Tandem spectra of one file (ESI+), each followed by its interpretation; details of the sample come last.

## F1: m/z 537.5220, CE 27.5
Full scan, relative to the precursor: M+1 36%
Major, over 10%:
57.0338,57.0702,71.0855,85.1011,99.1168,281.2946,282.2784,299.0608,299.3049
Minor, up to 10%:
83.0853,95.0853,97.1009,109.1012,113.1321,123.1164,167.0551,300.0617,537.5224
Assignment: By mass alone: 113.1321 C8H17+, 99.1168 C7H15+, 95.0853 C7H11+, 85.1011 C6H13+, 83.0853 C6H11+, 71.0855 C5H11+, 57.0702 C4H9+, 57.0338 C3H5O+. tR 1334 s.

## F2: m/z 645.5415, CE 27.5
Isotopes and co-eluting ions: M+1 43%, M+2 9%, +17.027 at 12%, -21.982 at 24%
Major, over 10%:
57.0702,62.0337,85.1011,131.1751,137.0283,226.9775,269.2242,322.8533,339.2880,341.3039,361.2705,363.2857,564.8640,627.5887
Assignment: Ion formula probably C39H74NaO5+. tR 1334 s.
Annotated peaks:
363.2857: C21H40NaO3+
361.2705: C21H38NaO3+
341.3039: C21H41O3+
339.2880: C21H39O3+
85.1011: C6H13+
57.0702: C4H9+

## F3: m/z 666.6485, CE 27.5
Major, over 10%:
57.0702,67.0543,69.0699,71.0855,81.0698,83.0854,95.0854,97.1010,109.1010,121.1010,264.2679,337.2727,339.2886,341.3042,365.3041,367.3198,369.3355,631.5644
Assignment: By mass alone: 121.1010 C9H13+, 109.1010 C8H13+, 97.1010 C7H13+, 95.0854 C7H11+, 83.0854 C6H11+, 81.0698 C6H9+, 71.0855 C5H11+, 69.0699 C5H9+, 67.0543 C5H7+, 57.0702 C4H9+. The spectrum may be mixed. tR 1334 s.

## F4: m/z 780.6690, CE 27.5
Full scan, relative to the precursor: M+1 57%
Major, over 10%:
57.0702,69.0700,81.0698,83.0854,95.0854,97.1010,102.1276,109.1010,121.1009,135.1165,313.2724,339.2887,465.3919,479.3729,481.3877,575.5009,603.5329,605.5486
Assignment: Ion formula probably C47H90NO7+. This spectrum alone may not be enough to confirm it. tR 1335 s.
Annotated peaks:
605.5486: C39H73O4+
603.5329: C39H71O4+
575.5009: C37H67O4+
481.3877: C29H53O5+
479.3729: C29H51O5+
465.3919: C29H53O4+
339.2887: C21H39O3+
313.2724: C19H37O3+
135.1165: C10H15+
121.1009: C9H13+
109.1010: C8H13+
97.1010: C7H13+
95.0854: C7H11+
83.0854: C6H11+
81.0698: C6H9+
69.0700: C5H9+
57.0702: C4H9+

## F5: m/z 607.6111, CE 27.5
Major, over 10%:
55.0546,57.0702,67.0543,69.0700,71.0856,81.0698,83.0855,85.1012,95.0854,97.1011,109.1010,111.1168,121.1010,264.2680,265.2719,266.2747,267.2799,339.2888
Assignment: By mass alone: 121.1010 C9H13+, 111.1168 C8H15+, 109.1010 C8H13+, 97.1011 C7H13+, 95.0854 C7H11+, 85.1012 C6H13+, 83.0855 C6H11+, 81.0698 C6H9+, 71.0856 C5H11+, 69.0700 C5H9+, 67.0543 C5H7+, 57.0702 C4H9+, 55.0546 C4H7+. The spectrum may be mixed. tR 1335 s.

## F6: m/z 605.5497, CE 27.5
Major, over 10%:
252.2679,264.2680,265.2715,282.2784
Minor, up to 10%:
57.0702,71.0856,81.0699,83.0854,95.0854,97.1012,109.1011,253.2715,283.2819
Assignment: The ion is C39H73O4+. A better scan would help confirm this. Much of the strong signal is not assigned to this ion. The spectrum may be mixed. tR 1335 s.

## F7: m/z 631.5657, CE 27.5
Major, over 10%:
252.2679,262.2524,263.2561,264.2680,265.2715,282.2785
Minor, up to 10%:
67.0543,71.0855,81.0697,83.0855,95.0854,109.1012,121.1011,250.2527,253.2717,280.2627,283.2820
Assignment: Ion formula probably C41H75O4+. A better scan would help confirm this. Much of the strong signal is not assigned to this ion. The spectrum may be mixed. tR 1335 s.

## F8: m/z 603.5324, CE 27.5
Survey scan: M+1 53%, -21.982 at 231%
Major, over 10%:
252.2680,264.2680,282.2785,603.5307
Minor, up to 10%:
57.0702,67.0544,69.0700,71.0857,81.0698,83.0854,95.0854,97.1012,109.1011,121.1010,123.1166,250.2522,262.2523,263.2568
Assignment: By mass alone: 95.0854 C7H11+, 81.0698 C6H9+. tR 1336 s.

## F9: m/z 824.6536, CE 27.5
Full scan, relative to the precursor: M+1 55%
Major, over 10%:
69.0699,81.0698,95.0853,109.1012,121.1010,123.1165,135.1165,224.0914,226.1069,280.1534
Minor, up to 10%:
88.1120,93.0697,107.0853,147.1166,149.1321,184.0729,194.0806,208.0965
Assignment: By mass alone: 149.1321 C11H17+, 147.1166 C11H15+, 135.1165 C10H15+, 123.1165 C9H15+, 121.1010 C9H13+, 109.1012 C8H13+, 107.0853 C8H11+, 95.0853 C7H11+, 93.0697 C7H9+, 88.1120 C5H14N+, 81.0698 C6H9+, 69.0699 C5H9+. tR 1336 s.

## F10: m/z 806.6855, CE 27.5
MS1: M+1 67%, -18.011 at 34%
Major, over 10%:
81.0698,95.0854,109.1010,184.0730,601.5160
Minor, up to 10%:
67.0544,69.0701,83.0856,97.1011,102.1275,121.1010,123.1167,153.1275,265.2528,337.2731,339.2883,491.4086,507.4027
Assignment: By mass alone: 153.1275 C10H17O+, 121.1010 C9H13+, 109.1010 C8H13+, 102.1275 C6H16N+, 97.1011 C7H13+, 95.0854 C7H11+, 83.0856 C6H11+, 81.0698 C6H9+, 69.0701 C5H9+, 67.0544 C5H7+. tR 1336 s.

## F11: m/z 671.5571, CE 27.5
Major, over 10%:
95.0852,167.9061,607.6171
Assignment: The ion is C41H76NaO5+. A better scan would help confirm this. The spectrum may be mixed. tR 1337 s.

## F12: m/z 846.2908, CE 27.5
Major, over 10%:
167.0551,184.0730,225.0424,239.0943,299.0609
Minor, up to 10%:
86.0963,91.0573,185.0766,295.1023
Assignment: Likely siloxane background ion. A better scan would help confirm this. The spectrum may be mixed. tR 1337 s.

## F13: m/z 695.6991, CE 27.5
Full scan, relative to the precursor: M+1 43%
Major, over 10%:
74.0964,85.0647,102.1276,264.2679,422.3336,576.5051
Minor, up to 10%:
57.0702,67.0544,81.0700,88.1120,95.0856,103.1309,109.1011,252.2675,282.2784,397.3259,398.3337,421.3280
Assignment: By mass alone: 102.1276 C6H16N+, 95.0856 C7H11+, 85.0647 C5H9O+, 81.0700 C6H9+, 74.0964 C4H12N+, 57.0702 C4H9+. Candidate ion formulas, none certain: C44H91N2O3+ (score 0.27, explains 74%). tR 1338 s.

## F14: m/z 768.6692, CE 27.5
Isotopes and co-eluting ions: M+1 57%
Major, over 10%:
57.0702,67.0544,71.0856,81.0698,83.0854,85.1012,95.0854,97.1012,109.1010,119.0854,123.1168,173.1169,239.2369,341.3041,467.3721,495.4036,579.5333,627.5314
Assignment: Ion formula probably C46H90NO7+. tR 1340 s.
Annotated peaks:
579.5333: C37H71O4+
495.4036: C30H55O5+
467.3721: C28H51O5+
341.3041: C21H41O3+
239.2369: C16H31O+
173.1169: C9H17O3+
123.1168: C9H15+
119.0854: C9H11+
109.1010: C8H13+
97.1012: C7H13+
95.0854: C7H11+
85.1012: C6H13+
83.0854: C6H11+
81.0698: C6H9+
71.0856: C5H11+
67.0544: C5H7+
57.0702: C4H9+

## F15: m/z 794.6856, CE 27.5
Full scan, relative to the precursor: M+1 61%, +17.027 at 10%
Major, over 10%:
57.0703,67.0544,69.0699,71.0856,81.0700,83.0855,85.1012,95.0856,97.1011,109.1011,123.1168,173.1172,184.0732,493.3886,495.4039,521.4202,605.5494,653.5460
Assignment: By mass alone: 173.1172 C9H17O3+, 123.1168 C9H15+, 109.1011 C8H13+, 97.1011 C7H13+, 95.0856 C7H11+, 85.1012 C6H13+, 83.0855 C6H11+, 81.0700 C6H9+, 71.0856 C5H11+, 69.0699 C5H9+, 67.0544 C5H7+, 57.0703 C4H9+. tR 1340 s.

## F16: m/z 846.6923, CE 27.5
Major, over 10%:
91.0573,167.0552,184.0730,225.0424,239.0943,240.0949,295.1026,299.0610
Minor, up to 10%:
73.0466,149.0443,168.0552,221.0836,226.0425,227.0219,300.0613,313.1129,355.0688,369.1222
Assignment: Ion formula probably C48H97NO8P+. The spectrum may be mixed. tR 1343 s.

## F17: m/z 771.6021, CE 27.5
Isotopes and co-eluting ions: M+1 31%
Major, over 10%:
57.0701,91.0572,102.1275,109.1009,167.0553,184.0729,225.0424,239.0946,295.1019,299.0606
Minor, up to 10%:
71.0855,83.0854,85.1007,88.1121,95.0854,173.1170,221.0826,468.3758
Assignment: By mass alone: 173.1170 C9H17O3+, 109.1009 C8H13+, 102.1275 C6H16N+, 95.0854 C7H11+, 88.1121 C5H14N+, 85.1007 C6H13+, 71.0855 C5H11+, 57.0701 C4H9+. tR 1343 s.

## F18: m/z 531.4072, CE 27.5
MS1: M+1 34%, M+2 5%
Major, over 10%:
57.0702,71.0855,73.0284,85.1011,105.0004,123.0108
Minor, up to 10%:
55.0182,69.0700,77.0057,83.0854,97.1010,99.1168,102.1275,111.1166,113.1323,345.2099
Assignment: [M+H]+ of C30H58O5S; probably CCCCCCCCCCCCOC(=O)CCSCCC(=O)OCCCCCCC(O)CCCCC or a near isomer. Likely class: Carboxylic acids and derivatives. tR 1344 s.
Candidates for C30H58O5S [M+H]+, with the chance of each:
Didodecyl 3,3'-sulphinylbispropionate, CCCCCCCCCCCCOC(=O)CC[S+]([O-])CCC(=O)OCCCCCCCCCCCC 0.30
CCCCCCCCCCCCOC(=O)CCSCCC(=O)OCCCCCCC(O)CCCCC 0.05
CCCCCCCCCCCCOC(=O)CCSCC(O)C(=O)OCCCCCCCCCCCC 0.04
CC(C)CCCCCCCCCOC(=O)CC[S+]([O-])CCC(=O)OCCCCCCCCCC(C)C (in silico) 0.03
CCCCCCCCCCCCOC(=O)CCSCCC(=O)OCCCCCCCCCCCCO (in silico) 0.03
other 0.55
Annotated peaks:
123.0108: C3H7O3S+
111.1166: C8H15+
105.0004: C3H5O2S+
99.1168: C7H15+
97.1010: C7H13+
85.1011: C6H13+
83.0854: C6H11+
73.0284: C3H5O2+
71.0855: C5H11+
69.0700: C5H9+
57.0702: C4H9+

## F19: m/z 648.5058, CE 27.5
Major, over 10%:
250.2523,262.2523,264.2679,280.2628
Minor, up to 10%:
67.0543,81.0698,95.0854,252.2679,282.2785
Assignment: Ion formula probably C43H67O4+. What was isolated is the M+1 isotope of that ion. The spectrum may be mixed. tR 1344 s.

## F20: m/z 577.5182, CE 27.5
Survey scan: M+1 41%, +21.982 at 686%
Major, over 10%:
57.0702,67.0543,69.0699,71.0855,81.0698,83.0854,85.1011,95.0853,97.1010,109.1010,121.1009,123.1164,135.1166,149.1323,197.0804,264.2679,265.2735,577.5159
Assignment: Ion formula probably C37H69O4+. tR 1344 s.
Annotated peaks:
577.5159: precursor
197.0804: C10H13O4+
149.1323: C11H17+
135.1166: C10H15+
123.1164: C9H15+
121.1009: C9H13+
109.1010: C8H13+
97.1010: C7H13+
95.0853: C7H11+
85.1011: C6H13+
83.0854: C6H11+
81.0698: C6H9+
71.0855: C5H11+
69.0699: C5H9+
67.0543: C5H7+
57.0702: C4H9+

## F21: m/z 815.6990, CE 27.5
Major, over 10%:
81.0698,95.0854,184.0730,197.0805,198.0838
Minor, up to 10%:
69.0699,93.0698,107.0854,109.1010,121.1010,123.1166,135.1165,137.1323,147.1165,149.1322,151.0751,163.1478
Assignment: Ion formula probably C47H96N2O6P+. tR 1345 s.

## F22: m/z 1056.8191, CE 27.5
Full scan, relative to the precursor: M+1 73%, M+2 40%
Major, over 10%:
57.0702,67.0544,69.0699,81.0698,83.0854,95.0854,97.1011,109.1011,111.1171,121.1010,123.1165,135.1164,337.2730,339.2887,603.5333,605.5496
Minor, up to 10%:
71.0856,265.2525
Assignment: By mass alone: 135.1164 C10H15+, 123.1165 C9H15+, 121.1010 C9H13+, 111.1171 C8H15+, 109.1011 C8H13+, 97.1011 C7H13+, 95.0854 C7H11+, 83.0854 C6H11+, 81.0698 C6H9+, 71.0856 C5H11+, 69.0699 C5H9+, 67.0544 C5H7+, 57.0702 C4H9+. tR 1346 s.

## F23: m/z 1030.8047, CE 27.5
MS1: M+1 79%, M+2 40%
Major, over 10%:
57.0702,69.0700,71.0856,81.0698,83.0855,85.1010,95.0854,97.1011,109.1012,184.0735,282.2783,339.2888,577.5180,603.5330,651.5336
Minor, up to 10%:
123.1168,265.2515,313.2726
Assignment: By mass alone: 123.1168 C9H15+, 109.1012 C8H13+, 97.1011 C7H13+, 95.0854 C7H11+, 85.1010 C6H13+, 83.0855 C6H11+, 81.0698 C6H9+, 71.0856 C5H11+, 69.0700 C5H9+, 57.0702 C4H9+. tR 1346 s.

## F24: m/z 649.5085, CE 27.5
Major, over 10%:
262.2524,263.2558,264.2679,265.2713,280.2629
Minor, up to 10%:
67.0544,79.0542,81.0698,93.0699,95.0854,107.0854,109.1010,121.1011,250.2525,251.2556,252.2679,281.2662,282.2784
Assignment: Ion formula probably C43H67O4+. What was isolated is the M+2 isotope of that ion. The spectrum may be mixed. tR 1346 s.

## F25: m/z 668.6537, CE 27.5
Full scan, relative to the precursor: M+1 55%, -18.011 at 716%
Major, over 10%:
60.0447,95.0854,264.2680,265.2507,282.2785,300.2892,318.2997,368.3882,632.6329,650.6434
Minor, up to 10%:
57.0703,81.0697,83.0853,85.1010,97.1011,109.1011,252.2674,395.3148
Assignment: Probably Cer 42:0;O3, C42H85NO4, as [M+H]+. tR 1346 s.
Annotated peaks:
650.6434: C42H84NO3+ loss of H2O
632.6329: C42H82NO2+ loss of 2 H2O
368.3882: C24H50NO+
318.2997: C18H40NO3+
300.2892: C18H38NO2+
282.2785: C18H36NO+
264.2680: C18H34N+
252.2674: C17H34N+
109.1011: C8H13+
97.1011: C7H13+
95.0854: C7H11+
85.1010: C6H13+
83.0853: C6H11+
81.0697: C6H9+
60.0447: C2H6NO+
57.0703: C4H9+

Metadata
Acquired on: Thermo Q Exactive Orbitrap
Run type: pooled QC
Method: positive mode
Sample: sample source: Heart; chromatography: Reversed phase; Imtakt Cadenza CD-C18 (150 x 2.1mm, 3um); material: Heart; treatment: High Fat Diet
Data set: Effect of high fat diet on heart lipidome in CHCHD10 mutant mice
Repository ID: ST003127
